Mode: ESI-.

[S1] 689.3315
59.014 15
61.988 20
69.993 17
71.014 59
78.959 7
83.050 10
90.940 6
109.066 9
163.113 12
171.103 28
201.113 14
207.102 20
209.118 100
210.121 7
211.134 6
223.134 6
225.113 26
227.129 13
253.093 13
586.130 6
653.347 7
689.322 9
By mass alone: 171.103 C9H15O3-, 163.113 C11H15O-, 109.066 C7H9O-, 83.050 C5H7O-, 71.014 C3H3O2-, 59.014 C2H3O2-. CE 27.5.

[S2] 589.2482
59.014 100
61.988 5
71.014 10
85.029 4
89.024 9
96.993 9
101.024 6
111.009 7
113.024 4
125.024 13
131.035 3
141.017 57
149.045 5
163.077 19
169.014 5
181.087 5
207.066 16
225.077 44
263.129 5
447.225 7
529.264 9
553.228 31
Neutral losses: 2 H2O to 553.228. By mass alone: 125.024 C6H5O3-, 111.009 C5H3O3-, 101.024 C4H5O3-, 89.024 C3H5O3-, 71.014 C3H3O2-, 59.014 C2H3O2-. CE 27.5.

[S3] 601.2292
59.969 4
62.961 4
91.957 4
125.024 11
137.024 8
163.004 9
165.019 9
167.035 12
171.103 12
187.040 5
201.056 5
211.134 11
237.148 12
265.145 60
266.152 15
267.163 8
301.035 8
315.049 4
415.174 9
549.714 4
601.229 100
By mass alone: 171.103 C9H15O3-, 125.024 C6H5O3-. CE 27.5.

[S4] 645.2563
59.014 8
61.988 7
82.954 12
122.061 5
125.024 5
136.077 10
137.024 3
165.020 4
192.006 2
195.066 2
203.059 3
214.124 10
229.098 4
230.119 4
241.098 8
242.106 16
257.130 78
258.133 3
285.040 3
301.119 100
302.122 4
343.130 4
Likely formula C34H38N4O9 ([M-H]-, ion C34H37N4O9-). Confidence 0.84. CE 27.5.
Assigned peaks: 59.014: C2H3O2-; 122.061: C7H8NO-; 125.024: C6H5O3-; 136.077: C8H10NO-; 214.124: C14H16NO-; 230.119: C14H16NO2-; 241.098: C14H13N2O2-; 242.106: C14H14N2O2-•; 257.130: C15H17N2O2-; 301.119: C16H17N2O4-

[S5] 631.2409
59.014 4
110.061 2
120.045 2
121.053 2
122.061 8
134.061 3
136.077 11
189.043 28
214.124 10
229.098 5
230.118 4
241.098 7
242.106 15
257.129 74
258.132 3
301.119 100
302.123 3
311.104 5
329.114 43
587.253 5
Candidate ion formulas, none certain: C33H35N4O9-, score 0.16. By mass alone: 136.077 C8H10NO-, 122.061 C7H8NO-. CE 27.5.

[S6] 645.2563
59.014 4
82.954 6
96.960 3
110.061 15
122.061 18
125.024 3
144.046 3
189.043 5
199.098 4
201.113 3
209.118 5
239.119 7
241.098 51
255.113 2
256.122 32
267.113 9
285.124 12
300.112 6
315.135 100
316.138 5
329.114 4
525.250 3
Candidate ion formulas, none certain: C34H37N4O9-, score 0.14. By mass alone: 122.061 C7H8NO-, 110.061 C6H8NO-. CE 27.5.

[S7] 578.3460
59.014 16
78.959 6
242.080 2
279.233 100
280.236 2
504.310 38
A weak lead: LPC 18:2, C26H50NO7P, [M+CH3COO]-. Confidence 0.50. CE 27.5.
Assigned peaks: 59.014: C2H3O2-; 78.959: O3P-; 279.233: C18H31O2-; 504.310: C25H47NO7P-

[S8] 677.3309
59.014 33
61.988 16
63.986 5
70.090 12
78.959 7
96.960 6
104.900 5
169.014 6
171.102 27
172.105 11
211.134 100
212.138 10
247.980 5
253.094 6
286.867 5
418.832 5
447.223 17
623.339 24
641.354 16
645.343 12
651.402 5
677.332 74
Neutral losses: HCl to 641.354. By mass alone: 59.014 C2H3O2-. CE 27.5.

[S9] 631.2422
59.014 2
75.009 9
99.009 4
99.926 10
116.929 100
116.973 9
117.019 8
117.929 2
By mass alone: 117.019 C4H5O4-, 75.009 C2H3O3-. CE 27.5.

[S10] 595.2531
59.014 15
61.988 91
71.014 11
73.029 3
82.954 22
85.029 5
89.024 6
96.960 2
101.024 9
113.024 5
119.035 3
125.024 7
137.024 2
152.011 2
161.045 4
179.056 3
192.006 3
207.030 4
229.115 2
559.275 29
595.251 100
By mass alone: 125.024 C6H5O3-, 113.024 C5H5O3-, 101.024 C4H5O3-, 89.024 C3H5O3-, 85.029 C4H5O2-, 71.014 C3H3O2-, 59.014 C2H3O2-. CE 27.5.

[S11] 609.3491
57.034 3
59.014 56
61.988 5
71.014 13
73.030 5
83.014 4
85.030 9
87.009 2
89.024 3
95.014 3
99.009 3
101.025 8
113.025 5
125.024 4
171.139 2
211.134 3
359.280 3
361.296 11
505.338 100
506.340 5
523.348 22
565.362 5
Likely formula C29H54O13 ([M-H]-, ion C29H53O13-). Confidence 0.86. CE 27.5.
Assigned peaks: 59.014: C2H3O2-; 71.014: C3H3O2-; 73.030: C3H5O2-; 85.030: C4H5O2-; 101.025: C4H5O3-; 113.025: C5H5O3-; 125.024: C6H5O3-; 361.296: C20H41O5-; 505.338: C26H49O9-; 523.348: C26H51O10-

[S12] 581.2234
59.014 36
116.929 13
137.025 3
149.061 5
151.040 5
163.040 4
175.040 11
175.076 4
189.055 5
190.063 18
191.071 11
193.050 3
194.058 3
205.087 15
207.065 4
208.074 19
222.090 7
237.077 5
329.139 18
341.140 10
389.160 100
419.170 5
Tentatively Tortoside B (Manglieside E), COc1cc(C2OCC(Cc3cc(OC)c(OC4OC(CO)C(O)C(O)C4O)c(OC)c3)C2CO)cc(OC)c1O or a related isomer (C28H38O13, [M-H]-). Confidence 0.51. CE 27.5.
Assigned peaks: 59.014: C2H3O2-; 149.061: C9H9O2-; 151.040: C8H7O3-; 163.040: C9H7O3-; 175.040: C10H7O3-; 189.055: C11H9O3-; 190.063: C11H10O3-•; 191.071: C11H11O3-; 205.087: C12H13O3-; 208.074: C11H12O4-•; 237.077: C12H13O5-; 329.139: C19H21O5-; 341.140: C20H21O5-; 389.160: C21H25O7-; 419.170: C22H27O8-

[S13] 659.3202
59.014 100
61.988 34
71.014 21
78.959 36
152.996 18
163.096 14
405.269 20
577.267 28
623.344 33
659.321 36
Neutral losses: HCl to 623.344. By mass alone: 71.014 C3H3O2-, 59.014 C2H3O2-. CE 27.5.

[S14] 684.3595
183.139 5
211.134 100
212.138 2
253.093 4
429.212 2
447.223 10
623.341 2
Candidate ion formulas, none certain: C34H54NO13-, score 0.86. Assuming C34H54NO13-: assigned ions: 447.223 C21H35O10-, 211.134 C12H19O3-, 183.139 C11H19O2-. CE 27.5.

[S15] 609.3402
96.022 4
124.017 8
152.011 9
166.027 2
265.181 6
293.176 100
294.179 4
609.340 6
Candidate ion formulas, none certain: C31H49N2O10-, score 0.12. CE 27.5.

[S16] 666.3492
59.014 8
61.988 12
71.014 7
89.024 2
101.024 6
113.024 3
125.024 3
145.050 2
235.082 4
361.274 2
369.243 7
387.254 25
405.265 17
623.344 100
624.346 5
Best ion formula, uncertain: C34H52NO12-. Confidence 0.51. CE 27.5.
Assigned peaks: 59.014: C2H3O2-; 71.014: C3H3O2-; 101.024: C4H5O3-; 235.082: C9H15O7-; 369.243: C24H33O3-; 387.254: C24H35O4-; 405.265: C24H37O5-; 623.344: C33H51O11-

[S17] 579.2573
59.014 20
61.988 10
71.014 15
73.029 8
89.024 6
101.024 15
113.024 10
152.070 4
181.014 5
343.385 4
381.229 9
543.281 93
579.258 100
Best ion formula, uncertain: C27H44ClO11-. Confidence 0.61. CE 27.5.
Assigned peaks: 59.014: C2H3O2-; 71.014: C3H3O2-; 73.029: C3H5O2-; 89.024: C3H5O3-; 101.024: C4H5O3-; 113.024: C5H5O3-; 181.014: C8H5O5-; 381.229: C21H33O6-; 543.281: C27H43O11-; 579.258: precursor

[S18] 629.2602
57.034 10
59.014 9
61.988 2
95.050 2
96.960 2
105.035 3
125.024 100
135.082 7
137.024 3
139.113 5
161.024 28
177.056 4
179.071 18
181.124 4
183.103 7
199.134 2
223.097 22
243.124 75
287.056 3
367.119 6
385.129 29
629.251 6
Best ion formula, uncertain: C33H41O12-. Confidence 0.63. CE 27.5.
Assigned peaks: 57.034: C3H5O-; 59.014: C2H3O2-; 125.024: C6H5O3-; 135.082: C9H11O-; 139.113: C9H15O-; 161.024: C9H5O3-; 179.071: C10H11O3-; 181.124: C11H17O2-; 183.103: C10H15O3-; 223.097: C12H15O4-; 243.124: C12H19O5-; 367.119: C21H19O6-; 385.129: C21H21O7-

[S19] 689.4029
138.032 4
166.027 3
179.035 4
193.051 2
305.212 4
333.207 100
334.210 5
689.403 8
Candidate ion formulas, none certain: C37H57N2O10-, score 0.13. CE 27.5.

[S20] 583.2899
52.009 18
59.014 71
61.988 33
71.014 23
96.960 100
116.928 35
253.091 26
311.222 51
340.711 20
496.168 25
By mass alone: 71.014 C3H3O2-, 59.014 C2H3O2-. CE 27.5.

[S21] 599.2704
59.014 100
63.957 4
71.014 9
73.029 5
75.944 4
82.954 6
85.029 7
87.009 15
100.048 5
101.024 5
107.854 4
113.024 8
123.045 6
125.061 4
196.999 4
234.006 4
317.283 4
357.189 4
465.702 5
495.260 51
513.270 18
Likely formula C29H44O13 ([M-H]-, ion C29H43O13-). Confidence 0.86. CE 27.5.
Assigned peaks: 59.014: C2H3O2-; 71.014: C3H3O2-; 73.029: C3H5O2-; 85.029: C4H5O2-; 87.009: C3H3O3-; 101.024: C4H5O3-; 113.024: C5H5O3-; 123.045: C7H7O2-; 125.061: C7H9O2-; 495.260: C26H39O9-; 513.270: C26H41O10-

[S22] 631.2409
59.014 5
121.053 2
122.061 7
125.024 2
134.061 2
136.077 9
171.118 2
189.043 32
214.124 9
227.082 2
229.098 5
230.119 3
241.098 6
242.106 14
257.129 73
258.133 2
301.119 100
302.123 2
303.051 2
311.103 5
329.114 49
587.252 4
Candidate ion formulas, none certain: C33H35N4O9-, score 0.15. By mass alone: 136.077 C8H10NO-, 122.061 C7H8NO-. CE 27.5.

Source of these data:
Study organism: Ardisia japonica
MS platform: Q Exactive
Data set: Reference metabolome of Ardisia japonica, several tissues, redundant spectra removed
